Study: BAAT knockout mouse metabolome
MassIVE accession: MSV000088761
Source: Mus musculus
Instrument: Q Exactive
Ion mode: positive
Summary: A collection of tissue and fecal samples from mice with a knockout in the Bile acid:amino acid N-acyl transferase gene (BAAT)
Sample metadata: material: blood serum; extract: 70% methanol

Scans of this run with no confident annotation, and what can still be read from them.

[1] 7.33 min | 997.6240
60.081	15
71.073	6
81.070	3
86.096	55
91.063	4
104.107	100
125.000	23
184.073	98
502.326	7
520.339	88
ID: Low-mass fragments fit 104.107 C5H14NO+, 86.096 C5H12N+, 60.081 C3H10N+. Formula: undetermined. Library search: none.

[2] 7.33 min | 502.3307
62.060	40	C2H8NO+
67.054	30	C5H7+
79.054	21	C6H7+
81.070	26	C6H9+
86.096	85	C5H12N+
95.086	21	C7H11+
125.000	22	C2H6O4P+
163.015	24	C5H8O4P+
361.273	60	C23H37O3+
502.329	100	C26H49NO6P+ (precursor)
ID: Ion formula probably C26H49NO6P+. This ion alone may not settle the call.

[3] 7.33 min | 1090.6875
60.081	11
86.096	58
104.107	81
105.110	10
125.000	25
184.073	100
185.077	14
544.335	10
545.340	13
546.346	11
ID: Low-mass fragments fit 104.107 C5H14NO+, 86.096 C5H12N+, 60.081 C3H10N+. Formula: undetermined. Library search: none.
